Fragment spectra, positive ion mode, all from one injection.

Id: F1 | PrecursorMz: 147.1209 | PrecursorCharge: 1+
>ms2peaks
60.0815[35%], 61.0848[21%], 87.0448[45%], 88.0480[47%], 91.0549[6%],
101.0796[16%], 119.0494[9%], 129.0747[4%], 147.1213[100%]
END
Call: Losses from the precursor: C2H6O to 101.0796, C3H9N to 88.0480. Composition C7H16NO2+; not identified further. The selected precursor is its M+1 isotope peak. It comes off at 580 s.

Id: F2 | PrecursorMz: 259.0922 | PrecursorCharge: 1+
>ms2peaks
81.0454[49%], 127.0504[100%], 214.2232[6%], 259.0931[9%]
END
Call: Losses from the precursor: C5H8O4 to 127.0504. Main product ions: 127.0504 C5H7N2O2+, 81.0454 C4H5N2+. Tentatively Imidazoleacetic acid riboside, O=C(O)Cc1cn(C2OC(CO)C(O)C2O)cn1 or a related isomer (C10H14N2O6, [M+H]+). Estimated probability 0.51. It comes off at 592 s.
Possible structures for C10H14N2O6 [M+H]+ (probability): Imidazoleacetic acid riboside, O=C(O)Cc1cn(C2OC(CO)C(O)C2O)cn1, p=0.41; none of these, p=0.59

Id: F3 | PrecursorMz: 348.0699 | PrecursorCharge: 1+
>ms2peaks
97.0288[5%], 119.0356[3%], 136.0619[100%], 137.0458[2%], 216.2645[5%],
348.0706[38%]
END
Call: [M+H]+ of C10H14N5O7P, probably adenosine 5'-monophosphate, Nc1ncnc2c1ncn2C1OC(COP(=O)(O)O)C(O)C1O. Class: Purine nucleotides. Estimated probability 0.77. It comes off at 629 s.
Possible structures for C10H14N5O7P [M+H]+ (probability): adenosine 5'-monophosphate, Nc1ncnc2c1ncn2C1OC(COP(=O)(O)O)C(O)C1O, p=0.77; 2'-Adenylic acid, Nc1ncnc2c1ncn2C1OC(CO)C(O)C1OP(=O)(O)O, p=0.04; 3'-AMP, Nc1ncnc2c1ncn2C1OC(CO)C(OP(=O)(O)O)C1O, p=0.03; none of these, p=0.16

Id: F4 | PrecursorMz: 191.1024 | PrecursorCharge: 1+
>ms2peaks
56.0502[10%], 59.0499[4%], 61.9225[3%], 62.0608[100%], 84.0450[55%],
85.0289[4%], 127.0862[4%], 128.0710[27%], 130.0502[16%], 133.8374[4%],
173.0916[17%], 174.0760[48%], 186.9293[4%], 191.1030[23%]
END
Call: Losses from the precursor: NH3 to 174.0760, H2O to 173.0916, C5H7NO3 to 62.0608. [M+H]+ of C7H14N2O4; best candidate, uncertain: n5-(2-hydroxyethyl)-l-glutamine, NC(CCC(=O)NCCO)C(=O)O. Class: Carboxylic acids and derivatives. Estimated probability 0.64. It comes off at 629 s.
Possible structures for C7H14N2O4 [M+H]+ (probability): n5-(2-hydroxyethyl)-l-glutamine, NC(CCC(=O)NCCO)C(=O)O, p=0.64; 2-amino-5-(2-aminoethoxy)-5-oxopentanoic acid, NCCOC(=O)CCC(N)C(=O)O, p=0.12; none of these, p=0.24

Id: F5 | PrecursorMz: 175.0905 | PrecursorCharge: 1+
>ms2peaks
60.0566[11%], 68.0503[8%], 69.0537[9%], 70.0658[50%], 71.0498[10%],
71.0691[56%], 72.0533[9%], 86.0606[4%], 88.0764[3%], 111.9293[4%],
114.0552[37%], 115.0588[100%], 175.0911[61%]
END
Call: Composition C6H12N3O3+; not identified further. The selected precursor is its M+1 isotope peak. It comes off at 633 s.

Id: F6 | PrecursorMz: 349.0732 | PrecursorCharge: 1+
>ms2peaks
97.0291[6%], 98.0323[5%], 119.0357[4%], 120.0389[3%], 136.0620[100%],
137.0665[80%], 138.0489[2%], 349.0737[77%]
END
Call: [M+H]+ of C10H14N5O7P, probably adenosine 5'-monophosphate, Nc1ncnc2c1ncn2C1OC(COP(=O)(O)O)C(O)C1O. Class: Purine nucleotides. The selected precursor is its M+1 isotope peak. Estimated probability 0.72. It comes off at 640 s.

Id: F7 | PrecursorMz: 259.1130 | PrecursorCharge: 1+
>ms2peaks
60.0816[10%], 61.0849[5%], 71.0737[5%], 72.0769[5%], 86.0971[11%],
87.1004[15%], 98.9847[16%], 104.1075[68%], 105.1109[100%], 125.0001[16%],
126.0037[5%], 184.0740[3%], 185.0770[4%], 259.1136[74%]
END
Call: Composition C8H21NO6P+; not identified further. Class: Glycerophospholipids. The selected precursor is its M+1 isotope peak. Estimated probability 0.98. It comes off at 642 s.

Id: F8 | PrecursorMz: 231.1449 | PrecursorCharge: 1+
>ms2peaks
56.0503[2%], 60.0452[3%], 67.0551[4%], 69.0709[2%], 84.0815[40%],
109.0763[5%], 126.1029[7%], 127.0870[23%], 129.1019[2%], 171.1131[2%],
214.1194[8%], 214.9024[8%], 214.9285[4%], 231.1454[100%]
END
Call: Losses from the precursor: NH3 to 214.1194. Peaks explained: 214.1194 C9H16N3O3+, 127.0870 C6H11N2O+, 126.1029 C6H12N3+, 84.0815 C5H10N+. [M+H]+ of C9H18N4O3; best candidate, uncertain: 2-acetamido-6-(diaminomethylideneamino)hexanoic acid, CC(=O)NC(CCCCN=C(N)N)C(=O)O. Class: Carboxylic acids and derivatives. Estimated probability 0.51. It comes off at 643 s.
Possible structures for C9H18N4O3 [M+H]+ (probability): 2-acetamido-6-(diaminomethylideneamino)hexanoic acid, CC(=O)NC(CCCCN=C(N)N)C(=O)O, p=0.51; none of these, p=0.49

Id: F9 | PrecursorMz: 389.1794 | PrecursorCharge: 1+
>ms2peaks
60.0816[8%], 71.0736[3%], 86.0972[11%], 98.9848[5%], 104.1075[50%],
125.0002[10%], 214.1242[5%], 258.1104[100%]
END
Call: By mass alone: 104.1075 C5H14NO+, 86.0972 C5H12N+. It comes off at 652 s.

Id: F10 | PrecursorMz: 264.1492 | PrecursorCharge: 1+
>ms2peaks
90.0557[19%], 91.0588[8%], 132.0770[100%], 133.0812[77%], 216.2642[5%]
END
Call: Composition C8H19N6O4+; not identified further. The selected precursor is its M+1 isotope peak. Estimated probability 0.93. It comes off at 652 s.

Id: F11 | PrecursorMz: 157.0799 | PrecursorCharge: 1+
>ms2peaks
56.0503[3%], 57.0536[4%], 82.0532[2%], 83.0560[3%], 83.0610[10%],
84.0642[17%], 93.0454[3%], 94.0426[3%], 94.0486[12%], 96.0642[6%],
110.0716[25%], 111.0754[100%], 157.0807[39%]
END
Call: Losses from the precursor: CH2O2 to 111.0754. By mass alone: 83.0610 C4H7N2+. It comes off at 675 s.

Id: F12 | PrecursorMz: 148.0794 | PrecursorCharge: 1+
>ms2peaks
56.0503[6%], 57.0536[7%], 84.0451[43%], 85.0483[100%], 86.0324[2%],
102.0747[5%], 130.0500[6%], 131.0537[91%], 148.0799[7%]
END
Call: Losses from the precursor: NH3 to 131.0537. Composition C5H11N2O3+; not identified further. The selected precursor is its M+1 isotope peak. It comes off at 678 s.

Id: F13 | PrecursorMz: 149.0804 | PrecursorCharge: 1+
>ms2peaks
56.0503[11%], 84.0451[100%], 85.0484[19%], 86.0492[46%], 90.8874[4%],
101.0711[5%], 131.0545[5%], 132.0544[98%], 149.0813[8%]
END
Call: Losses from the precursor: NH3 to 132.0544. By mass alone: 84.0451 C4H6NO+. It comes off at 685 s.

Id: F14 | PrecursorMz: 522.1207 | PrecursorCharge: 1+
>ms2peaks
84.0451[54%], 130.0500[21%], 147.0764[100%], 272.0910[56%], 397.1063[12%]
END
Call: By mass alone: 147.0764 C5H11N2O3+, 130.0500 C5H8NO3+, 84.0451 C4H6NO+. Candidate ion formulas, none certain: C19H28N3O10S2+, score 0.69. Top candidate: [M+H]+ of C19H27N3O10S2. It comes off at 687 s.

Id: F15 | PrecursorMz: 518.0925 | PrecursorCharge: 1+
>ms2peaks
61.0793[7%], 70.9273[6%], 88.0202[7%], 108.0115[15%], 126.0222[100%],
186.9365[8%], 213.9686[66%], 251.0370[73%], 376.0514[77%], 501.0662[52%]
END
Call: Losses from the precursor: NH3 to 501.0662. Candidate ion formulas, none certain: C15H24N3O15S+, score 0.09. It comes off at 688 s.

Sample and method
Organism or sample type: Mus musculus
Mass spectrometer: Thermo Q Exactive HF hybrid Orbitrap
Sample metadata: strain: C57BL/6J; extract: 80% methanol; time: postnatal day 10; health: hyperglycemia-associated retinopathy (phase I ROP model); treatment: streptozotocin 50 mg/kg/day i.p. P1-P9; method: HILIC; SeQuant ZIC-pHILIC (150 x 2.1mm, 5um); material: Retina
Study: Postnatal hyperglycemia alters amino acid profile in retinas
